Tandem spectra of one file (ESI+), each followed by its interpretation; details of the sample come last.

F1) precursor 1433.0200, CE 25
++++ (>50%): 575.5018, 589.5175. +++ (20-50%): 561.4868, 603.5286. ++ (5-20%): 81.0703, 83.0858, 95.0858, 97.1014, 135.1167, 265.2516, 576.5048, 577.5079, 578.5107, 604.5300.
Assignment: By mass alone: 135.1167 C10H15+, 97.1014 C7H13+, 95.0858 C7H11+, 83.0858 C6H11+, 81.0703 C6H9+. No confident formula. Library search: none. RT 16.5 min.

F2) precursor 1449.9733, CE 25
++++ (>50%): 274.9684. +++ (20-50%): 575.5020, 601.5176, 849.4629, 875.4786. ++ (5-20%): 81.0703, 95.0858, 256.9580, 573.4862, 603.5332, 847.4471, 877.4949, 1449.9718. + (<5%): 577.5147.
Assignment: Tentative composition C79H144NaO17P2+. Much of the strong signal is not assigned to this ion. RT 16.5 min.

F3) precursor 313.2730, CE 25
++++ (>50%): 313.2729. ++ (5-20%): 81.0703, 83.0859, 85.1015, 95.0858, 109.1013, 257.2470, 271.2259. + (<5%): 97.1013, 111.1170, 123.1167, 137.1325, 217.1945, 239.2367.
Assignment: Ion formula C19H37O3+; adduct and structure open. Possibly formed in the source. RT 16.5 min.
Peak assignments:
- 81.0703 C6H9+
- 83.0859 C6H11+
- 85.1015 C6H13+
- 95.0858 C7H11+
- 97.1013 C7H13+
- 109.1013 C8H13+
- 111.1170 C8H15+
- 123.1167 C9H15+
- 137.1325 C10H17+
- 217.1945 C16H25+ loss of C3H12O3
- 239.2367 C16H31O+ loss of C3H6O2
- 257.2470 C16H33O2+ loss of C3H4O
- 313.2729 precursor

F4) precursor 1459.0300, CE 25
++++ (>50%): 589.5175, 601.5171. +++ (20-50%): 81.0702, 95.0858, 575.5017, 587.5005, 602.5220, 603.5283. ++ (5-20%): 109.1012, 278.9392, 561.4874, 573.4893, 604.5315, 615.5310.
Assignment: By mass alone: 109.1012 C8H13+, 95.0858 C7H11+, 81.0702 C6H9+. No confident formula. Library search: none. RT 16.5 min.

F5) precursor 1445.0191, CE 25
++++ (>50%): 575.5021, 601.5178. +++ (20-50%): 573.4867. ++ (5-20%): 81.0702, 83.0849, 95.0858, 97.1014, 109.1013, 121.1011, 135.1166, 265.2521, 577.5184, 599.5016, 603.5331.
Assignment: Ion formula C79H148NO17P2+; adduct and structure open. Much of the strong signal is not assigned to this ion. RT 16.6 min.

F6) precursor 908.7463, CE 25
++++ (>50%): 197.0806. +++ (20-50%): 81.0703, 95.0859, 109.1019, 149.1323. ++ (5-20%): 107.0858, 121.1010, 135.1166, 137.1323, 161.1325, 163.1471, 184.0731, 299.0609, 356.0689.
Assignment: By mass alone: 161.1325 C12H17+, 149.1323 C11H17+, 137.1323 C10H17+, 135.1166 C10H15+, 121.1010 C9H13+, 107.0858 C8H11+, 95.0859 C7H11+, 81.0703 C6H9+. No confident formula. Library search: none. RT 16.6 min.

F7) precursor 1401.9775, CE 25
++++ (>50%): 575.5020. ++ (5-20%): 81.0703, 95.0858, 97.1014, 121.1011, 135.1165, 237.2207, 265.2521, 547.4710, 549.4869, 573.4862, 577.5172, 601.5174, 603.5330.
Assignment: Tentative composition C77H143O17P2+. Much of the strong signal is not assigned to this ion. RT 16.6 min.

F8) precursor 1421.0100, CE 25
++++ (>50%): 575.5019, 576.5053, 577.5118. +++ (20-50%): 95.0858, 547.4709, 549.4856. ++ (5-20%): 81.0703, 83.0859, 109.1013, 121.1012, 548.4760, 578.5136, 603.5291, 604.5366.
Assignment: Ion formula C77H146NO17P2+; adduct and structure open. What was isolated is the M+2 isotope of that ion. RT 16.6 min.

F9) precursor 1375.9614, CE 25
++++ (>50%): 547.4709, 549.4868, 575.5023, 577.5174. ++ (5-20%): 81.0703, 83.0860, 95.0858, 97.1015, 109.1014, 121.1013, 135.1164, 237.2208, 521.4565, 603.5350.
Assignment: Ion formula C75H141O17P2+; adduct and structure open. Much of the strong signal is not assigned to this ion. RT 16.6 min.

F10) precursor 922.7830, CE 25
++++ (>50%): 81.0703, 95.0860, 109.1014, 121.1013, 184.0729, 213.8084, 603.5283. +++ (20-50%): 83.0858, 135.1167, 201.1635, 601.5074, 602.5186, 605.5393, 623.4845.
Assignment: By mass alone: 135.1167 C10H15+, 121.1013 C9H13+, 109.1014 C8H13+, 95.0860 C7H11+, 83.0858 C6H11+, 81.0703 C6H9+. No confident formula. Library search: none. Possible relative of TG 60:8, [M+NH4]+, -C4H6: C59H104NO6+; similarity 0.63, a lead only. RT 16.6 min.

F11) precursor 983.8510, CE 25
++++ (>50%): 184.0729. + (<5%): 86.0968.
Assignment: Tentatively CCCCCCCCCCCC=CC(OC(=O)CCCCCCCCCCCCCCCC)C(COP(=O)([O-])OCC[N+](C)(C)C)NC(=O)CCCCCCCCCCCCCCCCCCC or a related isomer (C58H115N2O7P, [M+H]+). RT 16.6 min.
Peak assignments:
- 184.0729 C5H15NO4P+

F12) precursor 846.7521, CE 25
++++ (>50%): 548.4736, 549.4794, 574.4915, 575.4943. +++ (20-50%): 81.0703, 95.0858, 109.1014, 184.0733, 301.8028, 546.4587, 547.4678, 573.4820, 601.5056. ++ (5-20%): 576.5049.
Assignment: By mass alone: 109.1014 C8H13+, 95.0858 C7H11+, 81.0703 C6H9+. No confident formula. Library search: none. RT 16.6 min.

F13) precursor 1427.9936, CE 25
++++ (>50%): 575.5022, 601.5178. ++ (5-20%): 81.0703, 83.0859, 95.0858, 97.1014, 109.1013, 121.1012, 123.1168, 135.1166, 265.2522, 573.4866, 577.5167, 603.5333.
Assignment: Ion formula C79H145O17P2+; adduct and structure open. Much of the strong signal is not assigned to this ion. RT 16.6 min.

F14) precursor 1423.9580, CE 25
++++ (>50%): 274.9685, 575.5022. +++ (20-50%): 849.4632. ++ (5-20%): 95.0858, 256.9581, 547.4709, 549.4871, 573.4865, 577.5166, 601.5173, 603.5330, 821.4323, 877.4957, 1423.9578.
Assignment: Tentatively the lipid CL 68:4 (C77H142O17P2, [M+Na]+). Much of the strong signal is not assigned to this ion. RT 16.6 min.

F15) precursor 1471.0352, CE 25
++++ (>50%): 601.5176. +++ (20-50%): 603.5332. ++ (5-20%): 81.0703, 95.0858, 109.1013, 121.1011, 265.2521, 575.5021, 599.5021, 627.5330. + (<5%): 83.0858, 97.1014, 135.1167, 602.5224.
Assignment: Ion formula C81H150NO17P2+; adduct and structure open. Much of the strong signal is not assigned to this ion. RT 16.6 min.

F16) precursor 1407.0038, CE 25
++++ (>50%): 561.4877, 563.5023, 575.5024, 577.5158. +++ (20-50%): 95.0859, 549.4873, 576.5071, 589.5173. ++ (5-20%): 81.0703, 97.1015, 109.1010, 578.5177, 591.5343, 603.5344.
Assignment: By mass alone: 109.1010 C8H13+, 97.1015 C7H13+, 95.0859 C7H11+, 81.0703 C6H9+. No confident formula. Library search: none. RT 16.6 min.

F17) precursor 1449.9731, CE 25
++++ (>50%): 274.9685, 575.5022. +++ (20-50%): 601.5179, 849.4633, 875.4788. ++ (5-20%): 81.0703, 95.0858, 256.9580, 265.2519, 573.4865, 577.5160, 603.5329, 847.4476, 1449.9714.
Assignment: Tentative composition C79H144NaO17P2+. Much of the strong signal is not assigned to this ion. RT 16.6 min.

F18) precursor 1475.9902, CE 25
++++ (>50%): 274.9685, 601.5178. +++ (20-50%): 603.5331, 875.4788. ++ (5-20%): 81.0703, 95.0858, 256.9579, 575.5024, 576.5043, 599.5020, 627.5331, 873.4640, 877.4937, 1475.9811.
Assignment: Ion formula C81H146NaO17P2+; adduct and structure open. Another ion of the same compound would help confirm this. Much of the strong signal is not assigned to this ion. RT 16.6 min.

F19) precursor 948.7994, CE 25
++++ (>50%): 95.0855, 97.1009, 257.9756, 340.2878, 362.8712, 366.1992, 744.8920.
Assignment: Tentative composition C61H106NO6+. RT 16.7 min.

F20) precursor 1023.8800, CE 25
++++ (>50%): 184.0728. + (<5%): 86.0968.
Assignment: Tentatively CCCCCCCCC=CCCCCCC(=O)NC(COP(=O)([O-])OCC[N+](C)(C)C)C(C=CCCCCCCCCCCC)OC(=O)CCCCCCCCCCCCCCCCCCCCCCC or a related isomer (C61H119N2O7P, [M+H]+). RT 16.7 min.
Peak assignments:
- 184.0728 C5H15NO4P+

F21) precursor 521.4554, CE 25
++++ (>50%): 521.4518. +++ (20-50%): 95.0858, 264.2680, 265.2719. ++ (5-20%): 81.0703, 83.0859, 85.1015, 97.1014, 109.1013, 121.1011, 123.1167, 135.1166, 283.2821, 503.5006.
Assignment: By mass alone: 135.1166 C10H15+, 123.1167 C9H15+, 121.1011 C9H13+, 109.1013 C8H13+, 97.1014 C7H13+, 95.0858 C7H11+, 85.1015 C6H13+, 83.0859 C6H11+, 81.0703 C6H9+. No confident formula. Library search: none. The spectrum may be mixed. RT 16.7 min.

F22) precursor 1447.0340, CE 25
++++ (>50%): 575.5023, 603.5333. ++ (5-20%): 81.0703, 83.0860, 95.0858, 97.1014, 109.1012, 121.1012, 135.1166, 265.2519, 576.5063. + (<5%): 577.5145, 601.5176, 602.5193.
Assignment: Ion formula C79H150NO17P2+; adduct and structure open. Much of the strong signal is not assigned to this ion. RT 16.7 min.

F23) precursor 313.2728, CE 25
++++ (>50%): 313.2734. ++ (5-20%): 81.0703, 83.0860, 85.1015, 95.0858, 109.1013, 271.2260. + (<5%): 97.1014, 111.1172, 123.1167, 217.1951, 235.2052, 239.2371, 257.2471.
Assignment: Ion formula C19H37O3+; adduct and structure open. Possibly formed in the source. RT 16.7 min.
Peak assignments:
- 81.0703 C6H9+
- 83.0860 C6H11+
- 85.1015 C6H13+
- 95.0858 C7H11+
- 97.1014 C7H13+
- 109.1013 C8H13+
- 111.1172 C8H15+
- 123.1167 C9H15+
- 217.1951 C16H25+ loss of C3H12O3
- 235.2052 C16H27O+ loss of C3H10O2
- 239.2371 C16H31O+ loss of C3H6O2
- 257.2471 C16H33O2+ loss of C3H4O
- 313.2734 precursor

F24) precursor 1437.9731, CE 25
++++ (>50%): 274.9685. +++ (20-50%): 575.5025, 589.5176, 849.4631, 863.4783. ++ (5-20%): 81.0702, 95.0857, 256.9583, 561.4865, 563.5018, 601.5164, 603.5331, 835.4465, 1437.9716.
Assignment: By mass alone: 95.0857 C7H11+, 81.0702 C6H9+. No confident formula. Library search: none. RT 16.7 min.

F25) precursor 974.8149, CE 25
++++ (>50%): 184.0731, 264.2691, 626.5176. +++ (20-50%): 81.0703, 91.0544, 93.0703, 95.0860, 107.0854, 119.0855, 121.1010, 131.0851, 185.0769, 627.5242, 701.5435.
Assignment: By mass alone: 121.1010 C9H13+, 119.0855 C9H11+, 107.0854 C8H11+, 95.0860 C7H11+, 93.0703 C7H9+, 91.0544 C7H7+, 81.0703 C6H9+. Commonly read as 91.0544 (benzyl or tropylium), though other structures fit. No confident formula. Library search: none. RT 16.7 min.

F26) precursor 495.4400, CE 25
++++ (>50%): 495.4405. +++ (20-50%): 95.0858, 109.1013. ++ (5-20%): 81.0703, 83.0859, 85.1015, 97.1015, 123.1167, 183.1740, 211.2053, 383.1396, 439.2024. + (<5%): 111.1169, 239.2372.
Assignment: Tentative composition C31H59O4+. A better scan would help confirm this. RT 16.7 min.
Peak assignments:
- 81.0703 C6H9+
- 83.0859 C6H11+
- 85.1015 C6H13+
- 95.0858 C7H11+
- 97.1015 C7H13+
- 109.1013 C8H13+
- 111.1169 C8H15+
- 123.1167 C9H15+
- 183.1740 C12H23O+
- 211.2053 C14H27O+
- 239.2372 C16H31O+
- 495.4405 precursor

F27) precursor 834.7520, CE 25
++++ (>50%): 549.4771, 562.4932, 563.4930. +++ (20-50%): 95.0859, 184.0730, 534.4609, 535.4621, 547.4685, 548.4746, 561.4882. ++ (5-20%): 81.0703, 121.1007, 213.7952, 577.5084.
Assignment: Tentative composition C52H100NO6+. RT 16.7 min.
Peak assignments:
- 81.0703 C6H9+
- 95.0859 C7H11+
- 121.1007 C9H13+
- 184.0730 C9H12O4+•
- 549.4771 C34H63NO4+•
- 561.4882 C36H65O4+
- 563.4930 C35H65NO4+•
- 577.5084 C36H67NO4+•

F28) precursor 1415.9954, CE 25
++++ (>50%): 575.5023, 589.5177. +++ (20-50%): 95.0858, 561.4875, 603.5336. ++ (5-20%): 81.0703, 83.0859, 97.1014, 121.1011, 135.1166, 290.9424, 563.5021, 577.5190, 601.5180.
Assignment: By mass alone: 135.1166 C10H15+, 121.1011 C9H13+, 97.1014 C7H13+, 95.0858 C7H11+, 83.0859 C6H11+, 81.0703 C6H9+. No confident formula. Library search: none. RT 16.7 min.

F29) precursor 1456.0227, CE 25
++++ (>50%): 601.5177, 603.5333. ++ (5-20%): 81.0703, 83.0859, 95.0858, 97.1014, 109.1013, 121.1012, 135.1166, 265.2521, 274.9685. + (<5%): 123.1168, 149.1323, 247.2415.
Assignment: Ion formula C81H149O17P2+; adduct and structure open. Much of the strong signal is not assigned to this ion. RT 16.7 min.

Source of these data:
Source: Homo sapiens
Acquired on: ABI Sciex 6600 TripleTOF
Material: Cultured cells
Genotype: wild type
Strain: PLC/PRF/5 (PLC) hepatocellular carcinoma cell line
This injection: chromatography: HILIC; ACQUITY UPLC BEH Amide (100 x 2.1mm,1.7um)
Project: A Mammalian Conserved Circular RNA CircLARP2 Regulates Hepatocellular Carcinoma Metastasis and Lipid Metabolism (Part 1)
